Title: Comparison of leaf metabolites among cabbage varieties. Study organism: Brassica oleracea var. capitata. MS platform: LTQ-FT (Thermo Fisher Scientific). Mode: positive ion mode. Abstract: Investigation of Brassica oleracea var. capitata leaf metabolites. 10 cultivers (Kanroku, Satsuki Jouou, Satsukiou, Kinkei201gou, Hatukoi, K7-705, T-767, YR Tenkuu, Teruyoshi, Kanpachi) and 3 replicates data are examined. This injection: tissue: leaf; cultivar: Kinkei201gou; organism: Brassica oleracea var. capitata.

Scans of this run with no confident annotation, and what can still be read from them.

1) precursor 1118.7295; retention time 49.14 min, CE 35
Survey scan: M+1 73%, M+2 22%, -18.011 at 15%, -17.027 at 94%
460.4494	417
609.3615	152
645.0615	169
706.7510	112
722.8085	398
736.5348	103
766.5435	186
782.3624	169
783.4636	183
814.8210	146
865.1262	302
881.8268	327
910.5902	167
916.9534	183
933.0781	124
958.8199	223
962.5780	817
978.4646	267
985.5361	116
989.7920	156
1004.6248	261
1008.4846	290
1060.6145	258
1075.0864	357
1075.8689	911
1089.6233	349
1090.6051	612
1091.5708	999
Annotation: Ion formula probably C60H96N9O11+. This ion alone may not settle the call. Some main peaks are unassigned, so the spectrum may be mixed.

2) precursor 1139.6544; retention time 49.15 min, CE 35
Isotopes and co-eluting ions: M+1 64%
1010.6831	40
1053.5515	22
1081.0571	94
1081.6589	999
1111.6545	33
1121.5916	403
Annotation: Likely Aureobasidin A, CCC(C)C1NC(=O)C2CCCN2C(=O)C(Cc2ccccc2)N(C)C(=O)C(Cc2ccccc2)NC(=O)C(C(C)C)N(C)C(=O)C(C(C)CC)OC(=O)C(C(C)(C)O)N(C)C(=O)C(CC(C)C)NC(=O)C(C(C)C)N(C)C1=O or a close isomer (C60H92N8O11, [M+K]+). This ion alone may not settle the call.

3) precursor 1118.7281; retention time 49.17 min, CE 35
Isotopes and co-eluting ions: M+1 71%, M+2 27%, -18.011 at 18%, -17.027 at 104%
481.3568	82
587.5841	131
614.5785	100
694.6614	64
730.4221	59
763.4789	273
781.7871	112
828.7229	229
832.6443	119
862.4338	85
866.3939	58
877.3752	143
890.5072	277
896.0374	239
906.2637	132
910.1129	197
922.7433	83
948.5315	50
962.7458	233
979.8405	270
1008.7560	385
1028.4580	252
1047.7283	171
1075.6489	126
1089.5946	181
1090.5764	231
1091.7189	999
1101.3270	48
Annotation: Ion formula probably C60H96N9O11+. This ion alone may not settle the call. Some main peaks are unassigned, so the spectrum may be mixed.

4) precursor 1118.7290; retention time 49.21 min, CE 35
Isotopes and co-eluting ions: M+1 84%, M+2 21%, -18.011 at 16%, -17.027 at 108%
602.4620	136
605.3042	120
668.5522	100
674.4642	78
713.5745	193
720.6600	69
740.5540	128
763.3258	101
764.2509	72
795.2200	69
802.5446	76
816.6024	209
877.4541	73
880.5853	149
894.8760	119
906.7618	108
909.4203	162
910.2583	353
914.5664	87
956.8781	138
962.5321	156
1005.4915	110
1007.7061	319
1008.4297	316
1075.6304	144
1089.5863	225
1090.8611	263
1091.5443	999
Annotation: Ion formula probably C60H96N9O11+. This ion alone may not settle the call. Some main peaks are unassigned, so the spectrum may be mixed.

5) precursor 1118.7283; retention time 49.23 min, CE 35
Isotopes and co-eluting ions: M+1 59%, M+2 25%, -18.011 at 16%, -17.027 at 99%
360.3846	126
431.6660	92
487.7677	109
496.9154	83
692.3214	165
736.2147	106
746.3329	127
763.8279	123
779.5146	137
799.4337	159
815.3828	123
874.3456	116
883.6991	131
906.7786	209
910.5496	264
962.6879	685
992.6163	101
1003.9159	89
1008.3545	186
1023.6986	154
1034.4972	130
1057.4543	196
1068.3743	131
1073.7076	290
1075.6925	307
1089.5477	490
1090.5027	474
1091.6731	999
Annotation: Ion formula probably C60H96N9O11+. This ion alone may not settle the call. Some main peaks are unassigned, so the spectrum may be mixed.

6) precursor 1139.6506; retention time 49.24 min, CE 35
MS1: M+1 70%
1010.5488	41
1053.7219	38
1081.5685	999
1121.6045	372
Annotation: Likely Aureobasidin A, CCC(C)C1NC(=O)C2CCCN2C(=O)C(Cc2ccccc2)N(C)C(=O)C(Cc2ccccc2)NC(=O)C(C(C)C)N(C)C(=O)C(C(C)CC)OC(=O)C(C(C)(C)O)N(C)C(=O)C(CC(C)C)NC(=O)C(C(C)C)N(C)C1=O or a close isomer (C60H92N8O11, [M+K]+). This ion alone may not settle the call.
Annotated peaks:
m/z 1081.5685 C56H82KN8O11+ (C4H10 lost)

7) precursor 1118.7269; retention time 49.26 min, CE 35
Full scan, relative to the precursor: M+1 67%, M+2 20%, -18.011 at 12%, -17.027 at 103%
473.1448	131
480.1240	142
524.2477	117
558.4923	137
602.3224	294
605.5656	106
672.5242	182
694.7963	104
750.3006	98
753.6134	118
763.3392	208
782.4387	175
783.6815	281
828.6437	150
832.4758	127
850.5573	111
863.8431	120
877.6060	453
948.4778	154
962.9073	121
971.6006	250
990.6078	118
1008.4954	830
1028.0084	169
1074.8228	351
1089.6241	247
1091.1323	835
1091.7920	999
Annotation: Ion formula probably C60H96N9O11+. This ion alone may not settle the call. Some main peaks are unassigned, so the spectrum may be mixed.

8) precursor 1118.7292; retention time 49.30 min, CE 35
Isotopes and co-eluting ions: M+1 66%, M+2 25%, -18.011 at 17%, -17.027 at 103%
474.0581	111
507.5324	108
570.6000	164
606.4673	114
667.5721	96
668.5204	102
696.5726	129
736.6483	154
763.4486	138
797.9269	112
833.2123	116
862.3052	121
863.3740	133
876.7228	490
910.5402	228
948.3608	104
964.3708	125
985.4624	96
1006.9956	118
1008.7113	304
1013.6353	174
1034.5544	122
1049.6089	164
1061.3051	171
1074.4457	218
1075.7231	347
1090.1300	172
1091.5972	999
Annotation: Ion formula probably C60H96N9O11+. This ion alone may not settle the call. Some main peaks are unassigned, so the spectrum may be mixed.

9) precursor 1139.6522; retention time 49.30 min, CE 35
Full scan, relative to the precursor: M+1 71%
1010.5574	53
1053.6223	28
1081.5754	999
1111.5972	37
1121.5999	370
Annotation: Likely Aureobasidin A, CCC(C)C1NC(=O)C2CCCN2C(=O)C(Cc2ccccc2)N(C)C(=O)C(Cc2ccccc2)NC(=O)C(C(C)C)N(C)C(=O)C(C(C)CC)OC(=O)C(C(C)(C)O)N(C)C(=O)C(CC(C)C)NC(=O)C(C(C)C)N(C)C1=O or a close isomer (C60H92N8O11, [M+K]+). This ion alone may not settle the call.
Annotated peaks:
m/z 1081.5754 C56H82KN8O11+ (C4H10 lost)

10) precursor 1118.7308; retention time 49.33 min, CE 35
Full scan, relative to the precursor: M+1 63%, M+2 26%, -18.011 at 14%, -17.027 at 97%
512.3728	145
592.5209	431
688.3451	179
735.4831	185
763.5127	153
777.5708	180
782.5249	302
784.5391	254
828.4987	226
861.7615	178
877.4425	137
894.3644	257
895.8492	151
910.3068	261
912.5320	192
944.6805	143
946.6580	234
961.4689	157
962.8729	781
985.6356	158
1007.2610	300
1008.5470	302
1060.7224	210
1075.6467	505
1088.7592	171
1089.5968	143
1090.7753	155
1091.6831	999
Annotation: Ion formula probably C60H96N9O11+. This ion alone may not settle the call. Some main peaks are unassigned, so the spectrum may be mixed.

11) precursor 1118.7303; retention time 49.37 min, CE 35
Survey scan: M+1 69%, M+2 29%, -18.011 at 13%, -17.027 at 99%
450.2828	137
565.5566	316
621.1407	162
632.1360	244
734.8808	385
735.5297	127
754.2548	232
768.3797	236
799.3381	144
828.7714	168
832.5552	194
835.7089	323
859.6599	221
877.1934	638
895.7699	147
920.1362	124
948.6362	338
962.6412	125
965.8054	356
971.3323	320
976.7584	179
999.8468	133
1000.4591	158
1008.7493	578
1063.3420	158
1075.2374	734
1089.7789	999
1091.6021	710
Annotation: Ion formula probably C60H96N9O11+. This ion alone may not settle the call. Some main peaks are unassigned, so the spectrum may be mixed.

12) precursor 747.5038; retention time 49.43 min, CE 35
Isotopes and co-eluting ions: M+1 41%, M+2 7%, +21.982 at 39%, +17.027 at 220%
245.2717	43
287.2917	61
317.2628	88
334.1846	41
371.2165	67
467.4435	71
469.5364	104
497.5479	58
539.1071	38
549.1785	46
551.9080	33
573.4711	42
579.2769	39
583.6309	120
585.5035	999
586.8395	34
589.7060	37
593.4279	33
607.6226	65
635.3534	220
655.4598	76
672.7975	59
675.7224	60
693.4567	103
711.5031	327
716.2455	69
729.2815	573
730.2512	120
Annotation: Ion formula probably C43H71O10+.

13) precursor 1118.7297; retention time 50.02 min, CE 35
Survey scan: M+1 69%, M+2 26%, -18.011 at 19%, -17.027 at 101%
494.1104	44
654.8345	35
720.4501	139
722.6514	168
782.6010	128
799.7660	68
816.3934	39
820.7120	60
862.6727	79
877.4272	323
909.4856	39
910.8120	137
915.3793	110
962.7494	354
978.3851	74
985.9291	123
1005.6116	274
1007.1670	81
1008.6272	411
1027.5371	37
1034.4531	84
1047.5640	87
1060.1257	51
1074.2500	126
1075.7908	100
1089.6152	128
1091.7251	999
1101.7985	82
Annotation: Ion formula probably C60H96N9O11+. This ion alone may not settle the call.

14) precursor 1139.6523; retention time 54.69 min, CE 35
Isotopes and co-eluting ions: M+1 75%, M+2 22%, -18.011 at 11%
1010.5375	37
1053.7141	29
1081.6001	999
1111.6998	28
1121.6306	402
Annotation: Tentatively Aureobasidin A, CCC(C)C1NC(=O)C2CCCN2C(=O)C(Cc2ccccc2)N(C)C(=O)C(Cc2ccccc2)NC(=O)C(C(C)C)N(C)C(=O)C(C(C)CC)OC(=O)C(C(C)(C)O)N(C)C(=O)C(CC(C)C)NC(=O)C(C(C)C)N(C)C1=O or a related isomer (C60H92N8O11, [M+K]+). This ion alone may not settle the call.
Annotated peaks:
m/z 1121.6306 C60H90KN8O10+ (H2O lost)

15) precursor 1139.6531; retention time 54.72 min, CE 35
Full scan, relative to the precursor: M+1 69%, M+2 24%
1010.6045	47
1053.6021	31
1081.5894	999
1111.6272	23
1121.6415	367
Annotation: Tentatively Aureobasidin A, CCC(C)C1NC(=O)C2CCCN2C(=O)C(Cc2ccccc2)N(C)C(=O)C(Cc2ccccc2)NC(=O)C(C(C)C)N(C)C(=O)C(C(C)CC)OC(=O)C(C(C)(C)O)N(C)C(=O)C(CC(C)C)NC(=O)C(C(C)C)N(C)C1=O or a related isomer (C60H92N8O11, [M+K]+). This ion alone may not settle the call.
Annotated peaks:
m/z 1121.6415 C60H90KN8O10+ (H2O lost)
m/z 1010.6045 C55H85KN7O8+

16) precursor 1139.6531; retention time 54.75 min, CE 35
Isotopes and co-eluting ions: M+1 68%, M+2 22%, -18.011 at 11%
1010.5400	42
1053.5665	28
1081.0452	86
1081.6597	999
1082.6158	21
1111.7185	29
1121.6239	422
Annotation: Tentatively Aureobasidin A, CCC(C)C1NC(=O)C2CCCN2C(=O)C(Cc2ccccc2)N(C)C(=O)C(Cc2ccccc2)NC(=O)C(C(C)C)N(C)C(=O)C(C(C)CC)OC(=O)C(C(C)(C)O)N(C)C(=O)C(CC(C)C)NC(=O)C(C(C)C)N(C)C1=O or a related isomer (C60H92N8O11, [M+K]+). This ion alone may not settle the call.

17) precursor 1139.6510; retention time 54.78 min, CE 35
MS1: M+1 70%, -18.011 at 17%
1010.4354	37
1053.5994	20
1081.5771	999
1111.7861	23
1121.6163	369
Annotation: Tentatively Aureobasidin A, CCC(C)C1NC(=O)C2CCCN2C(=O)C(Cc2ccccc2)N(C)C(=O)C(Cc2ccccc2)NC(=O)C(C(C)C)N(C)C(=O)C(C(C)CC)OC(=O)C(C(C)(C)O)N(C)C(=O)C(CC(C)C)NC(=O)C(C(C)C)N(C)C1=O or a related isomer (C60H92N8O11, [M+K]+). This ion alone may not settle the call.
Annotated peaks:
m/z 1081.5771 C56H82KN8O11+ (C4H10 lost)

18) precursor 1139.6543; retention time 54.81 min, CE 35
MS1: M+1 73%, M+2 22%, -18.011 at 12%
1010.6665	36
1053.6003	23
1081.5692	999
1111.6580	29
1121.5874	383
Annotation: Tentatively Aureobasidin A, CCC(C)C1NC(=O)C2CCCN2C(=O)C(Cc2ccccc2)N(C)C(=O)C(Cc2ccccc2)NC(=O)C(C(C)C)N(C)C(=O)C(C(C)CC)OC(=O)C(C(C)(C)O)N(C)C(=O)C(CC(C)C)NC(=O)C(C(C)C)N(C)C1=O or a related isomer (C60H92N8O11, [M+K]+). This ion alone may not settle the call.
Annotated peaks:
m/z 1081.5692 C56H82KN8O11+ (C4H10 lost)

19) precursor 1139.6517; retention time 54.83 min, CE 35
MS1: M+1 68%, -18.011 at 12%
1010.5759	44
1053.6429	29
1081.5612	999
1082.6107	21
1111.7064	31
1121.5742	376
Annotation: Ion formula probably C60H92KN8O11+. This ion alone may not settle the call. Some main peaks are unassigned, so the spectrum may be mixed.
